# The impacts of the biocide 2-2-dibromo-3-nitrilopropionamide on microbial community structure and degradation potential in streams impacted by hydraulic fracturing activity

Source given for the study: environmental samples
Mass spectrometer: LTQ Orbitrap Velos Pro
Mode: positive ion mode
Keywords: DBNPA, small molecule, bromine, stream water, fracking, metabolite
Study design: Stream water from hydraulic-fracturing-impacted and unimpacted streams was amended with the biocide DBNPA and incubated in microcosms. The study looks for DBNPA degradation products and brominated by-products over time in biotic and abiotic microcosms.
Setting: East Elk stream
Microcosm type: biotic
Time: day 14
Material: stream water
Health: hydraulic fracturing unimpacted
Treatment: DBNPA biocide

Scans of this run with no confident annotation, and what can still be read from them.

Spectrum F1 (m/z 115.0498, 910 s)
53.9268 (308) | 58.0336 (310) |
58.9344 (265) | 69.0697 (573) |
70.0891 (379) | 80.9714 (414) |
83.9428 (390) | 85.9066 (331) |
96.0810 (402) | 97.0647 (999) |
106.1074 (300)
Tentative composition C4H7N2O2+. Some main peaks are unassigned, so the spectrum may be mixed.

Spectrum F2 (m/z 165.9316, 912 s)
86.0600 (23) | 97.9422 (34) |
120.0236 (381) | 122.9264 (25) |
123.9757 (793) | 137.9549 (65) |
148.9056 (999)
Tentative composition C3H5BrNS+. Some main peaks are unassigned, so the spectrum may be mixed.

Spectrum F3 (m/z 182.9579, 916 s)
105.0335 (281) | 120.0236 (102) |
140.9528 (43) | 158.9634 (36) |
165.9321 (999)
Likely inorganic or metal-containing ion.

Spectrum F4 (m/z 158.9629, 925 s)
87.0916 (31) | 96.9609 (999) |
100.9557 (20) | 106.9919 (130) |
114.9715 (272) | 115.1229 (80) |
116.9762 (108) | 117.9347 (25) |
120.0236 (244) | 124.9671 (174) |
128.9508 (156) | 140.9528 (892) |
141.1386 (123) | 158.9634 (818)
Likely inorganic or metal-containing ion.

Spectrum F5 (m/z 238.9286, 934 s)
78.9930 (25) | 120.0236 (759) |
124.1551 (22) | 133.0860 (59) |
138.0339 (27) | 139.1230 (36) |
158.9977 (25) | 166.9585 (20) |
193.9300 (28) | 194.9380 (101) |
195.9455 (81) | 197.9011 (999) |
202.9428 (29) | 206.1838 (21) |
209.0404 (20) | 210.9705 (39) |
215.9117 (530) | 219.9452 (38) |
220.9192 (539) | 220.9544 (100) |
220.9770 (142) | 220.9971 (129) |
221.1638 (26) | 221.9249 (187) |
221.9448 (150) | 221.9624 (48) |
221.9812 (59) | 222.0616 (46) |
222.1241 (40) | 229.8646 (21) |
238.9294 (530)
Likely inorganic or metal-containing ion.

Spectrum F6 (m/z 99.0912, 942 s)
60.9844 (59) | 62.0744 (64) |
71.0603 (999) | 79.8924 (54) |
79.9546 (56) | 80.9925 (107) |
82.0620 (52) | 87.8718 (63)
C5H11N2+; most likely C5H10N2 as [M+H]+. No structure assigned.
Peaks:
71.0603: C3H7N2+ (loss of C2H4)

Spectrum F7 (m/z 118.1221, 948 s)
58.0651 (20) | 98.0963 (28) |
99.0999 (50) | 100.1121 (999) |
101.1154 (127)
Tentatively N,N-Diethylethanolamine, CCN(CC)CCO or a related isomer (C6H15NO, [M+H]+).
Peaks:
100.1121: C6H14N+ (loss of H2O)
Chance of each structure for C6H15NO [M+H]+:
30% N,N-Diethylethanolamine, CCN(CC)CCO
70% not listed

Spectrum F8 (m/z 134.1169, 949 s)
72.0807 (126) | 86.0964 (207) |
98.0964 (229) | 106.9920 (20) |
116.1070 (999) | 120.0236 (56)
Tentative composition C6H16NO2+. This spectrum alone may not be enough to confirm it.
Peaks:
116.1070: C6H14NO+ (loss of H2O)
98.0964: C6H12N+ (loss of 2 H2O)
86.0964: C5H12N+ (loss of CH4O2)
72.0807: C4H10N+ (loss of C2H6O2)

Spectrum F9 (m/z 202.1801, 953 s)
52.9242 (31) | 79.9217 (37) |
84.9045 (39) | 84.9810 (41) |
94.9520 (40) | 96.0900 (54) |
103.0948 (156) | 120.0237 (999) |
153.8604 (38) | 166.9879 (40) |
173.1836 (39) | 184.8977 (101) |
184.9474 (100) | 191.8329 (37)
The ion is C11H24NO2+. Some main peaks are unassigned, so the spectrum may be mixed.

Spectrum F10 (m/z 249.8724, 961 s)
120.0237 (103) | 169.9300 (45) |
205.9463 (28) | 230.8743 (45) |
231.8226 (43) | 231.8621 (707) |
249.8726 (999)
Likely inorganic or metal-containing ion.

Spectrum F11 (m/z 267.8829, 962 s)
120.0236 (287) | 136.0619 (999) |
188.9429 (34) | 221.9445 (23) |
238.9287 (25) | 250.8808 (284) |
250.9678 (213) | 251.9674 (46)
Likely inorganic or metal-containing ion.

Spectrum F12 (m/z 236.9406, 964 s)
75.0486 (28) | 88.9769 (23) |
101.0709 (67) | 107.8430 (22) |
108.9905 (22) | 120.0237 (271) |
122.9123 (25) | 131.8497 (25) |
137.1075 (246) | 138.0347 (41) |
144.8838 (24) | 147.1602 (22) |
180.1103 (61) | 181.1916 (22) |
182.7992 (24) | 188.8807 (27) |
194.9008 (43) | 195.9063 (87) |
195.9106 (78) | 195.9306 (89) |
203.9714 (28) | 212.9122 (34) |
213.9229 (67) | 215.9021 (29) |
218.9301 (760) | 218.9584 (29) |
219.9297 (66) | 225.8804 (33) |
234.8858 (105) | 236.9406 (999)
Tentative composition C6H9Cl4O+.

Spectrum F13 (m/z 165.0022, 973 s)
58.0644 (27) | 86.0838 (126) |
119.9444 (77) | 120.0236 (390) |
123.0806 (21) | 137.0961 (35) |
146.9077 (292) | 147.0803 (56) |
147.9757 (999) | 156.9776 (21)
Tentative composition C4H10BrN2+.
Peaks:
147.9757: C4H7BrN+ (loss of NH3)
119.9444: C2H3BrN+ (loss of C2H7N)

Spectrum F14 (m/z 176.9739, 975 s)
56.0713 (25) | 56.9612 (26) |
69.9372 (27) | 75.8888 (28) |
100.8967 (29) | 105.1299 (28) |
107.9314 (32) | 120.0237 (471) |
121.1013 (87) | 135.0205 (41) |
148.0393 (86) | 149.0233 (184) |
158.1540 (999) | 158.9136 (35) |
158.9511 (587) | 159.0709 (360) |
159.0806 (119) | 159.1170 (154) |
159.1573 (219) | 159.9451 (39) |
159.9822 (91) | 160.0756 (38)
Formula: undetermined. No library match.

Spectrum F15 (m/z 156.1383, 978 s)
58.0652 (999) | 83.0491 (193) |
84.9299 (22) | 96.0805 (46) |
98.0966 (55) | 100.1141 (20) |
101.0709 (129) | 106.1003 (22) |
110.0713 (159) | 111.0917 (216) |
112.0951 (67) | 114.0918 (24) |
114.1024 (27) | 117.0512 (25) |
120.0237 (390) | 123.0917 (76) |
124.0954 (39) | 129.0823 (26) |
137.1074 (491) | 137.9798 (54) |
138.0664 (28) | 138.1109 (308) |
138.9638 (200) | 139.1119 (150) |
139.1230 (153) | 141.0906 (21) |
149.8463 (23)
Tentative composition C9H18NO+. This spectrum alone may not be enough to confirm it. Some main peaks are unassigned, so the spectrum may be mixed.
